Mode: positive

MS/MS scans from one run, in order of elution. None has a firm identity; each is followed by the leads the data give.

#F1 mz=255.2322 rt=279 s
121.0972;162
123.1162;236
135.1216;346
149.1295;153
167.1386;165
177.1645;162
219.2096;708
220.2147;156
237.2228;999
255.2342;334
Composition C16H31O2+; not identified further.

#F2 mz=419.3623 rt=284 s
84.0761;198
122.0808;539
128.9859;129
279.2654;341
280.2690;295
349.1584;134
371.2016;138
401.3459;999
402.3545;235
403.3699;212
Ion formula probably C26H47N2O2+. Much of the strong signal is not assigned to this ion.

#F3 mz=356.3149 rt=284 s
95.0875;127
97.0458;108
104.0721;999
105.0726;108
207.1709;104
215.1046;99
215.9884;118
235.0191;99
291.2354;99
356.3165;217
Ion formula probably C21H42NO3+.

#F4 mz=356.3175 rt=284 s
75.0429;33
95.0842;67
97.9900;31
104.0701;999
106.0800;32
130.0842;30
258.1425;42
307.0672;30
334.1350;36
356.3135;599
Likely formula C21H41NO3 ([M+H]+, ion C21H42NO3+). Likely class: Carboxylic acids and derivatives.
Structure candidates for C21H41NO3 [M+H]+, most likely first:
- CCCCCCCCCCCCCCCCC(=O)NC(CC)C(=O)O (in silico) (8%)
- something else (92%)
Peak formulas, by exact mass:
- 104.0701 C4H10NO2+
- 356.3135 C21H42NO3+ (precursor)

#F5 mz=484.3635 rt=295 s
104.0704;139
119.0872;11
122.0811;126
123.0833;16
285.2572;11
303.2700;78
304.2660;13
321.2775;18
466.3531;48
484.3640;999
Ion formula probably C27H50NO6+.
Peak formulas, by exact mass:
- 104.0704 C4H10NO2+
- 122.0811 C4H12NO3+
- 303.2700 C21H35O+
- 321.2775 C21H37O2+
- 466.3531 C27H48NO5+ loss of H2O
- 484.3640 C27H50NO6+ (precursor)

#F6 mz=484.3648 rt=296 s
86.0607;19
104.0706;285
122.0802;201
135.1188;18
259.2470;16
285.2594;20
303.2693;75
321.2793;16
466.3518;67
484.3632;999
Ion formula probably C27H50NO6+.
Peak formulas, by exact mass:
- 86.0607 C4H8NO+
- 104.0706 C4H10NO2+
- 122.0802 C4H12NO3+
- 303.2693 C21H35O+
- 321.2793 C21H37O2+
- 466.3518 C27H48NO5+ loss of H2O
- 484.3632 C27H50NO6+ (precursor)

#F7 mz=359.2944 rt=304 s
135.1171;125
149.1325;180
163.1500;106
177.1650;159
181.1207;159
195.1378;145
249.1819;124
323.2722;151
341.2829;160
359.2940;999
[M+H-H2O]+ of C24H40O3; a weak lead is Lithocholic acid, CC(CCC(=O)O)C1CCC2C3CCC4CC(O)CCC4(C)C3CCC12C or something close to it.

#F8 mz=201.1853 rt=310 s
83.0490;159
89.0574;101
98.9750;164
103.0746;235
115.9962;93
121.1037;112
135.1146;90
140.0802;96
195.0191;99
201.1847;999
Likely formula C12H24O2 ([M+H]+, ion C12H25O2+).

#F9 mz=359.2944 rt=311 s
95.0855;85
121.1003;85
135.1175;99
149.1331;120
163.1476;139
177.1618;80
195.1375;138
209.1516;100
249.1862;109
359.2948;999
[M+H-H2O]+ of C24H40O3; best candidate, uncertain: Lithocholic acid, CC(CCC(=O)O)C1CCC2C3CCC4CC(O)CCC4(C)C3CCC12C. Likely class: Steroids and steroid derivatives.
Structure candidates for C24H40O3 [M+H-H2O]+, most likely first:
- Lithocholic acid, CC(CCC(=O)O)C1CCC2C3CCC4CC(O)CCC4(C)C3CCC12C (52%)
- CC(CCC(=O)O)C1CCC2C3CCC4(O)CCCCC4(C)C3CCC12C (4%)
- CC(CCC(=O)O)C1CCC2C3CCC4CCCC(O)C4(C)C3CCC12C (4%)
- something else (40%)
Peak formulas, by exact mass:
- 95.0855 C7H11+
- 121.1003 C9H13+
- 135.1175 C10H15+
- 149.1331 C11H17+
- 163.1476 C12H19+
- 195.1375 C12H19O2+
- 249.1862 C16H25O2+
- 359.2948 C24H39O2+ (precursor)

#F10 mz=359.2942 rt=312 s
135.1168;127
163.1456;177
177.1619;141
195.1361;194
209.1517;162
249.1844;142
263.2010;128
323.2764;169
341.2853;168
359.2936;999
Composition C24H39O2+; not identified further. A better scan would help confirm this.

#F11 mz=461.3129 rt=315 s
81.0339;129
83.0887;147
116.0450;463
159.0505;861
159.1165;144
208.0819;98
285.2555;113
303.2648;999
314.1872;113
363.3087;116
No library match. Formula candidates: C25H41N4O4+ (68% of fragment height). Low-mass fragments fit 159.1165 C12H15+, 81.0339 C5H5O+.

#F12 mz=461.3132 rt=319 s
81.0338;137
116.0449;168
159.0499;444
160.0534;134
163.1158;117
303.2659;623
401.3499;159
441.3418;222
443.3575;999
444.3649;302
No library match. Formula: undetermined. Low-mass fragments fit 81.0338 C5H5O+.

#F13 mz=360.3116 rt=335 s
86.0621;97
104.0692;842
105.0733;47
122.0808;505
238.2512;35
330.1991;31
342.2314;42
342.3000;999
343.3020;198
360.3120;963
Likely formula C20H41NO4 ([M+H]+, ion C20H42NO4+). A better scan would help confirm this.
Peak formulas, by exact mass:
- 122.0808 C4H12NO3+
- 342.3000 C20H40NO3+ loss of H2O
- 360.3120 C20H42NO4+ (precursor)

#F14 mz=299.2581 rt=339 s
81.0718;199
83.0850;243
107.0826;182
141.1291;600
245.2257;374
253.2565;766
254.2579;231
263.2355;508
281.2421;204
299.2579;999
Composition C18H35O3+; not identified further. A better scan would help confirm this.

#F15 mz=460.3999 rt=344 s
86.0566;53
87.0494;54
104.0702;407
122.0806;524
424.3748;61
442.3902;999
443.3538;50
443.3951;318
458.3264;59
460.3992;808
A weak lead: Cer 26:0;O4, C26H53NO5, [M+H]+. A better scan would help confirm this.
Peak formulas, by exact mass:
- 104.0702 C4H10NO2+
- 122.0806 C4H12NO3+
- 442.3902 C26H52NO4+ loss of H2O
- 460.3992 C26H54NO5+ (precursor)

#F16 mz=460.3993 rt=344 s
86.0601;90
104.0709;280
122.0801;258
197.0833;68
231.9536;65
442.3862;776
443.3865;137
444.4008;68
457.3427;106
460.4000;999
Ion formula probably C26H54NO5+.
Peak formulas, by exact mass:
- 86.0601 C4H8NO+
- 104.0709 C4H10NO2+
- 122.0801 C4H12NO3+
- 442.3862 C26H52NO4+ loss of H2O
- 460.4000 C26H54NO5+ (precursor)

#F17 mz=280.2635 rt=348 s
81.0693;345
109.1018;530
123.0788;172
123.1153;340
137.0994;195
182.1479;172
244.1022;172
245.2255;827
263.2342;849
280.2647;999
Composition C18H34NO+; not identified further.

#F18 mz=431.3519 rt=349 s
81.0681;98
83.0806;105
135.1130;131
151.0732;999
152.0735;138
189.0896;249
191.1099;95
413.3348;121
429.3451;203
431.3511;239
Ion formula probably C28H47O3+. Much of the strong signal is not assigned to this ion.

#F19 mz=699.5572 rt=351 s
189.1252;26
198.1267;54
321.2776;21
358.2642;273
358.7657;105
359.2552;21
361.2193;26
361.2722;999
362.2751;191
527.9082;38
Ion formula probably C42H76NaO6+.

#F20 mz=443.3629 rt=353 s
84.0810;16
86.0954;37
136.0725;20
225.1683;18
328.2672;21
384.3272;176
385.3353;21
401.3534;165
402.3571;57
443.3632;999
Ion formula probably C28H47N2O2+.
Peak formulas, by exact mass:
- 84.0810 C5H10N+
- 86.0954 C5H12N+
- 384.3272 C26H42NO+ loss of C2H5NO
- 385.3353 C26H43NO+•
- 401.3534 C26H45N2O+ loss of C2H2O
- 443.3632 C28H47N2O2+ (precursor)

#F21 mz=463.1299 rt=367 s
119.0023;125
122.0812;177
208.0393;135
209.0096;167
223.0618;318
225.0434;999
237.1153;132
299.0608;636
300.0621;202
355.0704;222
Ion formula probably C23H22F3N2O3S+.
Peak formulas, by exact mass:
- 122.0812 C4H12NO3+
- 223.0618 C14H9NO2+•

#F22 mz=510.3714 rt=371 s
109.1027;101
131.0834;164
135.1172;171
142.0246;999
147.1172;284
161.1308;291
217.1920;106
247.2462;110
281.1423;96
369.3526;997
Composition C29H53NO4P+; not identified further.

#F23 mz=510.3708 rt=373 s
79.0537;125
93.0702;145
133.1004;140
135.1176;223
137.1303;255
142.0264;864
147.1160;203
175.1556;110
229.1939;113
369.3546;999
Ion formula probably C29H53NO4P+. Likely class: Steroids and steroid derivatives.
Peak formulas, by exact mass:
- 79.0537 C6H7+
- 93.0702 C7H9+
- 133.1004 C10H13+
- 135.1176 C10H15+
- 142.0264 C2H9NO4P+
- 147.1160 C11H15+
- 229.1939 C17H25+

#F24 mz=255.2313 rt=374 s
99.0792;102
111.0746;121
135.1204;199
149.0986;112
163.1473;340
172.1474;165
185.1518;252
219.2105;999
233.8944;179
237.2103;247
Likely formula C16H30O2 ([M+H]+, ion C16H31O2+).

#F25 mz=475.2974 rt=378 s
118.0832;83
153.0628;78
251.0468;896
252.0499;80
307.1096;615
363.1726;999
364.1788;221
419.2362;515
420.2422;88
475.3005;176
Likely formula C28H43O4P ([M+H]+, ion C28H44O4P+). Likely class: Organic phosphoric acids and derivatives.
Structure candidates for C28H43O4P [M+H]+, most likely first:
- bis(2,4-ditert-butylphenyl) hydrogen phosphate, CC(C)(C)c1ccc(OP(=O)(O)Oc2ccc(C(C)(C)C)cc2C(C)(C)C)c(C(C)(C)C)c1 (30%)
- bis(2,6-ditert-butylphenyl) hydrogen phosphate, CC(C)(C)c1cccc(C(C)(C)C)c1OP(=O)(O)Oc1c(C(C)(C)C)cccc1C(C)(C)C (7%)
- CC(C)(C)CC(C)(C)c1ccc(OP(=O)(O)Oc2ccc(C(C)(C)CC(C)(C)C)cc2)cc1 (4%)
- bis(3,5-ditert-butylphenyl) hydrogen phosphate, CC(C)(C)c1cc(OP(=O)(O)Oc2cc(C(C)(C)C)cc(C(C)(C)C)c2)cc(C(C)(C)C)c1 (3%)
- something else (56%)
Peak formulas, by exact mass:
- 251.0468 C12H12O4P+
- 307.1096 C16H20O4P+
- 363.1726 C20H28O4P+
- 419.2362 C24H36O4P+ loss of C4H8
- 475.3005 C28H44O4P+ (precursor)

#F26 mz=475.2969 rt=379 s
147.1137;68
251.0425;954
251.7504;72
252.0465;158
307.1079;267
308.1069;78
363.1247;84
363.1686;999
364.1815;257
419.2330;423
Composition C28H44O4P+; not identified further. A better scan would help confirm this.

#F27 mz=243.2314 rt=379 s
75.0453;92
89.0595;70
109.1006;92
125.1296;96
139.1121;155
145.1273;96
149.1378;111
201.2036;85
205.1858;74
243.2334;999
Likely formula C15H30O2 ([M+H]+, ion C15H31O2+).

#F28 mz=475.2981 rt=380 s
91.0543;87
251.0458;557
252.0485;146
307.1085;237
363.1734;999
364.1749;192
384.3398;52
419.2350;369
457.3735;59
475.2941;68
Likely formula C28H43O4P ([M+H]+, ion C28H44O4P+). Likely class: Organic phosphoric acids and derivatives.
Structure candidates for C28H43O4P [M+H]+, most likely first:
- bis(2,4-ditert-butylphenyl) hydrogen phosphate, CC(C)(C)c1ccc(OP(=O)(O)Oc2ccc(C(C)(C)C)cc2C(C)(C)C)c(C(C)(C)C)c1 (30%)
- bis(2,6-ditert-butylphenyl) hydrogen phosphate, CC(C)(C)c1cccc(C(C)(C)C)c1OP(=O)(O)Oc1c(C(C)(C)C)cccc1C(C)(C)C (7%)
- CC(C)(C)CC(C)(C)c1ccc(OP(=O)(O)Oc2ccc(C(C)(C)CC(C)(C)C)cc2)cc1 (4%)
- bis(3,5-ditert-butylphenyl) hydrogen phosphate, CC(C)(C)c1cc(OP(=O)(O)Oc2cc(C(C)(C)C)cc(C(C)(C)C)c2)cc(C(C)(C)C)c1 (3%)
- something else (56%)
Peak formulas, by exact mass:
- 91.0543 C7H7+
- 251.0458 C12H12O4P+
- 307.1085 C16H20O4P+
- 363.1734 C20H28O4P+
- 419.2350 C24H36O4P+ loss of C4H8
- 475.2941 C28H44O4P+ (precursor)

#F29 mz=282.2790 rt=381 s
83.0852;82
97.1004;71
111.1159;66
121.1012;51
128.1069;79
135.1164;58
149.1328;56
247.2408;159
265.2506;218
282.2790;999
A weak lead: FA 18:1 amide, C18H35NO, [M+H]+.
Peak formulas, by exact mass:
- 83.0852 C6H11+
- 97.1004 C7H13+
- 111.1159 C8H15+
- 121.1012 C9H13+
- 128.1069 C7H14NO+
- 135.1164 C10H15+
- 149.1328 C11H17+
- 247.2408 C18H31+ loss of H2O + NH3
- 265.2506 C18H33O+ loss of NH3
- 282.2790 C18H36NO+ (precursor)

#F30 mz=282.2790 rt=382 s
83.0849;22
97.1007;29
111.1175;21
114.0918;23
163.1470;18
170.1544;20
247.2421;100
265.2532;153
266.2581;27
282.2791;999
A weak lead: FA 18:1 amide, C18H35NO, [M+H]+.
Peak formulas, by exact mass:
- 83.0849 C6H11+
- 97.1007 C7H13+
- 111.1175 C8H15+
- 114.0918 C6H12NO+
- 170.1544 C10H20NO+
- 247.2421 C18H31+ loss of H2O + NH3
- 265.2532 C18H33O+ loss of NH3
- 282.2791 C18H36NO+ (precursor)

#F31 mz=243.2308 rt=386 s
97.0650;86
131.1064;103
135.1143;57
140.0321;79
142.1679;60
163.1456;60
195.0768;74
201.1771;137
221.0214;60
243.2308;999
Ion formula probably C15H31O2+. A better scan would help confirm this.

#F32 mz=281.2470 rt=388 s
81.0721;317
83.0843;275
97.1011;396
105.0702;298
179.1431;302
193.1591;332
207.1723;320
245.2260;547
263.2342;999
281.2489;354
Composition C18H33O2+; not identified further.

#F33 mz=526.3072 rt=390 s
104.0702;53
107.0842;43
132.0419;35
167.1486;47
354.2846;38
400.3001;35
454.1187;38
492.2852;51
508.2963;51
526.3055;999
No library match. Formula: undetermined. Losses from the precursor: H2O to 508.2963. Low-mass fragments fit 104.0702 C4H10NO2+.

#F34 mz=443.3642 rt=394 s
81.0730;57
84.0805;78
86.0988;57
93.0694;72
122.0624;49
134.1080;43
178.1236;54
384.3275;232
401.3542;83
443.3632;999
Ion formula probably C28H47N2O2+.
Peak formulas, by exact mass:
- 84.0805 C5H10N+
- 93.0694 C7H9+
- 134.1080 C10H14+•
- 178.1236 C11H16NO+
- 384.3275 C26H42NO+ loss of C2H5NO
- 401.3542 C26H45N2O+ loss of C2H2O
- 443.3632 C28H47N2O2+ (precursor)
